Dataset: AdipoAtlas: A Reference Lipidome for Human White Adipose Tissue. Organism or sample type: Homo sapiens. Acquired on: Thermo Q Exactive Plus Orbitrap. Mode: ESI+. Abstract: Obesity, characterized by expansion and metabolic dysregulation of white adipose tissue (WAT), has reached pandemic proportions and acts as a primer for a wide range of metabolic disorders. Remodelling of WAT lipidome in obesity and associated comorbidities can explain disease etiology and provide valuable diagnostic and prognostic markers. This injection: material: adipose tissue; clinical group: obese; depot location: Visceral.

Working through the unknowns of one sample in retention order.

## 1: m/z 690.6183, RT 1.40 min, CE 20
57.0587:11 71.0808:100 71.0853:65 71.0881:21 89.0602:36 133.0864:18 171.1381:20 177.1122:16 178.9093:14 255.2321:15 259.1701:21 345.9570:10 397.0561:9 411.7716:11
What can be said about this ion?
Best ion formula, uncertain: C47H80NO2+. A better scan would help confirm this. Some main peaks are unassigned, so the spectrum may be mixed.

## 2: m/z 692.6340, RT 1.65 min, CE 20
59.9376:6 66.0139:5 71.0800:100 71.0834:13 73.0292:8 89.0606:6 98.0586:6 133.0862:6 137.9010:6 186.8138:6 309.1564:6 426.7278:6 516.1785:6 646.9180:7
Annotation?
Best ion formula, uncertain: C47H82NO2+. A better scan would help confirm this. Some main peaks are unassigned, so the spectrum may be mixed.

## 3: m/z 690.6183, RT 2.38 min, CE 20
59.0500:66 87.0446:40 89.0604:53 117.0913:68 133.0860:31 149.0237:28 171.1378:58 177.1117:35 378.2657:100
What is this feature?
Best ion formula, uncertain: C47H80NO2+. (p = 0.60).
Annotated peaks: 59.0500 = C3H7O+; 87.0446 = C4H7O2+; 117.0913 = C6H13O2+; 171.1378 = C10H19O2+
Structure candidates for C47H76O2 [M+NH4]+, most likely first: CCC=CCC=CCC=CCC=CCCCCCC(=O)OC1CCC2(C)C(=CCC3C2CCC2(C)C(C(C)CCC(C)C(C)C)CCC32)C1: 19%; SE 29:1/18:4, CCC=CCC=CCC=CCC=CCCCCC(=O)OC1CCC2(C)C(=CCC3C2CCC2(C)C(C(C)CCC(CC)C(C)C)CCC32)C1: 8%; none of these: 73%

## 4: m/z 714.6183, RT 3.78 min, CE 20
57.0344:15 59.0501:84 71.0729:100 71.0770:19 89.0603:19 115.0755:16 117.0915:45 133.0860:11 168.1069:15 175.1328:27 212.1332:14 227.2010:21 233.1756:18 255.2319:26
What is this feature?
Best ion formula, uncertain: C47H81NNaO2+. Another ion of the same compound would help confirm this. (p = 0.52).
Annotated peaks: 57.0344 = C3H5O+; 59.0501 = C3H7O+; 115.0755 = C6H11O2+; 117.0915 = C6H13O2+; 227.2010 = C14H27O2+; 255.2319 = C16H31O2+

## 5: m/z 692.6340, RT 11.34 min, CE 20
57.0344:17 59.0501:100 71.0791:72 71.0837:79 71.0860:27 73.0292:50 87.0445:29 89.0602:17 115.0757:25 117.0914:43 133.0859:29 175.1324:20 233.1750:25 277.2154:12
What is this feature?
Best ion formula, uncertain: C47H82NO2+. (p = 0.60).
Annotated peaks: 57.0344 = C3H5O+; 59.0501 = C3H7O+; 71.0860 = C5H11+; 73.0292 = C3H5O2+; 87.0445 = C4H7O2+; 115.0757 = C6H11O2+; 117.0914 = C6H13O2+; 277.2154 = C18H29O2+
Structure candidates for C47H78O2 [M+NH4]+, most likely first: CCC=CCC=CCC=CCCCCCCCCC(=O)OC1CCC2(C)C(=CCC3C2CCC2(C)C(C(C)CCC(C)C(C)C)CCC32)C1: 4%; CCCCCC=CCC=CCC=CCCCCC(=O)OC1CCC2(C)C(=CCC3C2CCC2(C)C(C(C)CCC(CC)C(C)C)CCC32)C1: 3%; none of these: 93%

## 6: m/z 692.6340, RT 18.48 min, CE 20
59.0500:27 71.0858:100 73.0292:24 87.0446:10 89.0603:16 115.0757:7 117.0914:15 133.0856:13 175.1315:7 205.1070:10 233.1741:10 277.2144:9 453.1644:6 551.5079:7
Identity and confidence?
Best ion formula, uncertain: C47H82NO2+. (p = 0.71).
Annotated peaks: 59.0500 = C3H7O+; 71.0858 = C5H11+; 73.0292 = C3H5O2+; 87.0446 = C4H7O2+; 115.0757 = C6H11O2+; 117.0914 = C6H13O2+; 277.2144 = C18H29O2+

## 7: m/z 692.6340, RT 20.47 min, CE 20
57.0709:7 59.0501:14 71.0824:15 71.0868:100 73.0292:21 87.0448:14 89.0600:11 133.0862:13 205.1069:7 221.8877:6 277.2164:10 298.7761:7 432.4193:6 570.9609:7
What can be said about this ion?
Likely the lipid CE 20:3 (C47H78O2, [M+NH4]+). A better scan would help confirm this. (p = 0.71).
Annotated peaks: 57.0709 = C4H9+; 59.0501 = C3H7O+; 71.0868 = C5H11+; 73.0292 = C3H5O2+; 87.0448 = C4H7O2+; 277.2164 = C18H29O2+; 432.4193 = C29H54NO+

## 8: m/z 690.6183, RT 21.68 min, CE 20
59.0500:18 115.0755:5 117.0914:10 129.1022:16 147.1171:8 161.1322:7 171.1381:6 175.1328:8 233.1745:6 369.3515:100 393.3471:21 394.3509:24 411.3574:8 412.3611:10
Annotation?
Likely the lipid CE 20:4 (C47H76O2, [M+NH4]+). (p = 0.74).
Annotated peaks: 59.0500 = C3H7O+; 115.0755 = C6H11O2+; 117.0914 = C6H13O2+; 147.1171 = C11H15+; 161.1322 = C12H17+; 171.1381 = C10H19O2+; 369.3515 = C27H45+; 412.3611 = C28H46NO+

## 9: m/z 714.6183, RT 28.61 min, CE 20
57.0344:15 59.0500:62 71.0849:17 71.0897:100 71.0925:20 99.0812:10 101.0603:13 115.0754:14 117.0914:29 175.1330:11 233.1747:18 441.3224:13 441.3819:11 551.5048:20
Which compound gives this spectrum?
Best ion formula, uncertain: C47H81NNaO2+. Another ion of the same compound would help confirm this. (p = 0.50).
Annotated peaks: 57.0344 = C3H5O+; 59.0500 = C3H7O+; 71.0849 = C5H11+; 99.0812 = C6H11O+; 101.0603 = C5H9O2+; 115.0754 = C6H11O2+; 117.0914 = C6H13O2+

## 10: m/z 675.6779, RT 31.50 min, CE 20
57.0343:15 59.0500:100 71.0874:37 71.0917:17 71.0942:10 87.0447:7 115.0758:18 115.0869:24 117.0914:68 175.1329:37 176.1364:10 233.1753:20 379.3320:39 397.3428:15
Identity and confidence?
Best ion formula, uncertain: C44H87N2O2+. This spectrum alone may not be enough to confirm it. (p = 0.60).
Annotated peaks: 57.0343 = C3H5O+; 59.0500 = C3H7O+; 87.0447 = C4H7O2+; 115.0758 = C6H11O2+; 115.0869 = C5H11N2O+; 117.0914 = C6H13O2+; 379.3320 = C23H43N2O2+
